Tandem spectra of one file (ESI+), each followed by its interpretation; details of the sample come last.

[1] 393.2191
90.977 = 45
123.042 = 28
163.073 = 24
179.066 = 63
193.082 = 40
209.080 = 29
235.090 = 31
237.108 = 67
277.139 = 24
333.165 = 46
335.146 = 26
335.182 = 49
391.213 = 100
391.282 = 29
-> No formula scored well. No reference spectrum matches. tR 12.1 min.

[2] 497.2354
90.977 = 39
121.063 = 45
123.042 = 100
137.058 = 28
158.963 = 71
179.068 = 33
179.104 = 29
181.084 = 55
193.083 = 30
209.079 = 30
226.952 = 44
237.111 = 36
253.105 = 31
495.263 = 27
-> No formula scored well. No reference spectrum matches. tR 10.7 min.

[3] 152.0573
80.025 = 4 [C3H2N3+ loss of C2H4N2O]
81.011 = 6
91.052 = 5
94.983 = 5
98.976 = 5
107.034 = 5
108.082 = 6
110.036 = 38 [C4H4N3O+ loss of CH2N2]
110.975 = 8
111.042 = 5
118.920 = 11
135.031 = 100 [C5H3N4O+ loss of NH3]
136.015 = 13
152.057 = 22 [precursor]
-> Composition C5H6N5O+; not identified further. A better scan would help confirm this. tR 0.4 min.

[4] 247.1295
84.046 = 100 [C4H6NO+]
86.097 = 17 [C5H12N+]
102.056 = 18 [C4H8NO2+]
103.947 = 5
110.978 = 8
113.034 = 13 [C4H5N2O2+]
118.088 = 13 [C5H12NO2+]
130.052 = 8 [C5H8NO3+]
130.933 = 6
136.921 = 7
174.996 = 7
183.115 = 19 [C9H15N2O2+ loss of CH2O2 + H2O]
184.098 = 11 [C9H14NO3+ loss of CH5NO2]
-> C10H19N2O5+; most likely C10H18N2O5 as [M+H]+. No structure assigned. Likely class: Carboxylic acids and derivatives. tR 0.4 min.
Possible structures for C10H18N2O5 [M+H]+ (probability): 2-amino-5-[[(1S)-1-carboxybutyl]amino]-5-oxopentanoic acid, CCCC(NC(=O)CCC(N)C(=O)O)C(=O)O (0.19) | gamma-glutamylvaline, CC(C)C(NC(=O)CCC(N)C(=O)O)C(=O)O (0.18) | not listed (0.63)

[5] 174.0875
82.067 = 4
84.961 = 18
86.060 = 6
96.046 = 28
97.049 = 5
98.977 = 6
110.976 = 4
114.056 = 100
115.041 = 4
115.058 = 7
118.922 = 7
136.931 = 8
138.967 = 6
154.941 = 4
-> Small ions: 114.056 C5H8NO2+, 86.060 C4H8NO+. Formula candidates: C6H12N3O3+ (36% of fragment height). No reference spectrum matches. tR 0.3 min.

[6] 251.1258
147.082 = 5 [C10H11O+]
191.065 = 5
193.083 = 100 [C9H14NaO3+ loss of C3H6O]
194.087 = 15
195.099 = 7 [C9H16NaO3+ loss of C3H4O]
249.110 = 7
251.124 = 27 [precursor]
-> C12H20NaO4+; most likely C12H20O4 as [M+Na]+. No structure assigned. tR 10.3 min.

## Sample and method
Source given for the study: fish gut microbiome
Instrument: maXis
Sample metadata: method: maXis LC-MS/MS; material: gut microbiome culture with seaweed
Dataset: Seaweed Digestion Cultures
